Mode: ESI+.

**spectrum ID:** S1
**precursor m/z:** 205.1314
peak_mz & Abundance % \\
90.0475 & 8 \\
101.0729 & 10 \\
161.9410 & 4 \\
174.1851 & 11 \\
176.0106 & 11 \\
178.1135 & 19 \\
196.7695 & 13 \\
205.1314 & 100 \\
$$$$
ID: Best ion formula, uncertain: C10H18N2NaO+. This scan alone may not settle the call. tR 3.4 min.

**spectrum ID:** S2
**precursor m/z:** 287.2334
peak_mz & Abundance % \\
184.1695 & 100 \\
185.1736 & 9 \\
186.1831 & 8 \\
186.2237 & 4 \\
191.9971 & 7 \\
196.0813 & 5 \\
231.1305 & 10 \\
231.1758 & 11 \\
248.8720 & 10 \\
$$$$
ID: Likely formula C15H30N2O3 ([M+H]+, ion C15H31N2O3+). This scan alone may not settle the call. Estimated probability 0.70. tR 3.4 min.
Possible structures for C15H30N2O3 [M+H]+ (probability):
- carboxymethyl-dimethyl-[3-(octanoylamino)propyl]azanium, CCCCCCCC(=O)NCCC[N+](C)(C)CC(=O)[O-] (0.32)
- something else (0.68)
Assigned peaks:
- 184.1695 = C11H22NO+

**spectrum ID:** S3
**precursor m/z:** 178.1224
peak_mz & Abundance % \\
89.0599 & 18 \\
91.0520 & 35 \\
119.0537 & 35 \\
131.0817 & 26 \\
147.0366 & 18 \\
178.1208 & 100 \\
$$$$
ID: Ion formula C11H16NO+; adduct and structure open. tR 3.4 min.

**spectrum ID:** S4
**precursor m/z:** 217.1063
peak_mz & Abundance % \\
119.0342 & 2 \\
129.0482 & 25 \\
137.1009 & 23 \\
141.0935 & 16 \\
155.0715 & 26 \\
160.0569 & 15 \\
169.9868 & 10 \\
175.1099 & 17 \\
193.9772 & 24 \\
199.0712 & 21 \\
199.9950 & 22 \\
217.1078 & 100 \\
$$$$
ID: Best ion formula, uncertain: C10H17O5+. May be an in-source fragment. Much of the strong signal is not assigned to this ion. tR 3.4 min.

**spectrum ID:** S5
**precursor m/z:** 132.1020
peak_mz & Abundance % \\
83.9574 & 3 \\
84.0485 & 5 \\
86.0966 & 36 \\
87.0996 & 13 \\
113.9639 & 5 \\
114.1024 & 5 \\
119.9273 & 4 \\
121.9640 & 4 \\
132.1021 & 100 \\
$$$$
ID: [M+H]+ of C6H13NO2; a weak lead is Leucine, CC(C)CC(N)C(=O)O or something close to it. Class: Carboxylic acids and derivatives. This scan alone may not settle the call. Estimated probability 0.67. tR 3.7 min.
Possible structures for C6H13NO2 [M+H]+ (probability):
- Leucine, CC(C)CC(N)C(=O)O (0.67)
- Isoleucine, CCC(C)C(N)C(=O)O (0.04)
- something else (0.29)
Assigned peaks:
- 132.1021 = C6H14NO2+ precursor
- 86.0966 = C5H12N+

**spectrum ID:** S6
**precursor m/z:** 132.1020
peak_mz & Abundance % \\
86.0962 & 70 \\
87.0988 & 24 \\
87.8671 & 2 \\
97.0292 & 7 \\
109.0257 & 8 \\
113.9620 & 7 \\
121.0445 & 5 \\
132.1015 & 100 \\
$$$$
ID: [M+H]+ of C6H13NO2; a weak lead is Leucine, CC(C)CC(N)C(=O)O or something close to it. Class: Carboxylic acids and derivatives. This scan alone may not settle the call. Estimated probability 0.56. tR 3.7 min.
Possible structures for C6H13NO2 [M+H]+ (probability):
- Leucine, CC(C)CC(N)C(=O)O (0.56)
- Isoleucine, CCC(C)C(N)C(=O)O (0.08)
- something else (0.36)
Assigned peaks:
- 132.1015 = C6H14NO2+ precursor
- 86.0962 = C5H12N+

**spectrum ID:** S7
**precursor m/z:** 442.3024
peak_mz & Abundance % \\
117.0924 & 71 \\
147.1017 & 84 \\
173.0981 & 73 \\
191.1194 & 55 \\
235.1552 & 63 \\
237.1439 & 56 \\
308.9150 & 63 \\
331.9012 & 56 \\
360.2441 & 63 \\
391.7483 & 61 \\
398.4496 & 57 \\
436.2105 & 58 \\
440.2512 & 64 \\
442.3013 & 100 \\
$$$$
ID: Best ion formula, uncertain: C20H44NO9+. The call may need more than this one scan. Much of the strong signal is not assigned to this ion. tR 3.7 min.

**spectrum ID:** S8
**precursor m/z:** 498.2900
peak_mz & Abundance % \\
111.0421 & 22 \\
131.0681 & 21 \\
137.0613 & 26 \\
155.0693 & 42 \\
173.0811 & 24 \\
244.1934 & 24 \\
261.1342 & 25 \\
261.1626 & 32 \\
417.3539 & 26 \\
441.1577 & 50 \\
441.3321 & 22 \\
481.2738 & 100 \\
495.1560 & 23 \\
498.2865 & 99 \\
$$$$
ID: Ion formula C22H44NO11+; adduct and structure open. This scan alone may not settle the call. Much of the strong signal is not assigned to this ion. tR 3.7 min.

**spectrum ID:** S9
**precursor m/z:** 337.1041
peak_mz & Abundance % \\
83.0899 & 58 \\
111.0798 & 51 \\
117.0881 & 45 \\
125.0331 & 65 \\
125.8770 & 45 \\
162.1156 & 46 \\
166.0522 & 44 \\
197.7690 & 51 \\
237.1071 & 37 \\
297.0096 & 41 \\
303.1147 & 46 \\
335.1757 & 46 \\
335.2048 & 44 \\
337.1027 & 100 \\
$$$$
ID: Best ion formula, uncertain: C18H18NaO5+. This ion alone may not settle the call. Much of the strong signal is not assigned to this ion. tR 3.7 min.

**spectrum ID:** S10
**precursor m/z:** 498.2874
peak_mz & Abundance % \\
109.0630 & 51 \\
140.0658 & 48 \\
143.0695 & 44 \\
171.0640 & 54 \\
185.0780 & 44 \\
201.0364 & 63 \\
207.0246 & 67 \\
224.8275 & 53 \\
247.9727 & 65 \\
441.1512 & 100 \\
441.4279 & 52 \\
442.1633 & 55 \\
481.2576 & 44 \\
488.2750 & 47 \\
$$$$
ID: Best ion formula, uncertain: C22H44NO11+. This scan alone may not settle the call. Much of the strong signal is not assigned to this ion. tR 3.7 min.

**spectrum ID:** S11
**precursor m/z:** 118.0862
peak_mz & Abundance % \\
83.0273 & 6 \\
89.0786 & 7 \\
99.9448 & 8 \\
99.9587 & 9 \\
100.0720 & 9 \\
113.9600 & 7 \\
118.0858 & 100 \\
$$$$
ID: Ion formula C5H12NO2+; adduct and structure open. tR 3.9 min.

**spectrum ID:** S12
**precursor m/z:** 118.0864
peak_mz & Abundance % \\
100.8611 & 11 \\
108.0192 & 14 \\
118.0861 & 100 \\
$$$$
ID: Best ion formula, uncertain: C5H12NO2+. This scan alone may not settle the call. tR 3.9 min.

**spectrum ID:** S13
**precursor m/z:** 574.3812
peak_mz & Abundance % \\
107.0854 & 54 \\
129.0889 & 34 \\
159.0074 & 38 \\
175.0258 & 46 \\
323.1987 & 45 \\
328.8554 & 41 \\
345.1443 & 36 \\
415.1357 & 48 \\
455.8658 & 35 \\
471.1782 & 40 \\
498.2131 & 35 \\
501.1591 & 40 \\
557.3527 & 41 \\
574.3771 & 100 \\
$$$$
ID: Mass differences fit NH3 to 557.3527. By mass alone: 107.0854 C8H11+. No formula scored well. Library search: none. tR 3.9 min.

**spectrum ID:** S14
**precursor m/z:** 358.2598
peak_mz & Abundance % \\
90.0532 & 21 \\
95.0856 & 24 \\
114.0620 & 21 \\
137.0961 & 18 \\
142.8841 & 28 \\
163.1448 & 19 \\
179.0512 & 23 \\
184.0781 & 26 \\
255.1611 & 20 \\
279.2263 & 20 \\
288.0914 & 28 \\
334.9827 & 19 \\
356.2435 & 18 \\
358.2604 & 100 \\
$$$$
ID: By mass alone: 95.0856 C7H11+. No formula scored well. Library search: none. tR 3.9 min.

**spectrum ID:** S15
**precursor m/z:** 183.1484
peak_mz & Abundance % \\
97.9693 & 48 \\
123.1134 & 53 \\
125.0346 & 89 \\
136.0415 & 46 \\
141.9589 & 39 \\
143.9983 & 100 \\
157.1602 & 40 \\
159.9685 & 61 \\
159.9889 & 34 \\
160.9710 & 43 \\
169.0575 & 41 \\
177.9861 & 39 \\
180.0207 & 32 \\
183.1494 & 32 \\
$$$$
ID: Best ion formula, uncertain: C10H19N2O+. This scan alone may not settle the call. Much of the strong signal is not assigned to this ion. tR 4.0 min.

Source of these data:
Organism: Homo sapiens
Mass spectrometer: maXis
Study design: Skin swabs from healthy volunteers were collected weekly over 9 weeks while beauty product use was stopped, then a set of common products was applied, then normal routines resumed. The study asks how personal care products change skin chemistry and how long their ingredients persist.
Clinical group: healthy
Material: skin swab, Armpit
Treatment: common beauty products applied
Time: week 6
Method: C18 positive ESI, maXis Q-TOF
Title: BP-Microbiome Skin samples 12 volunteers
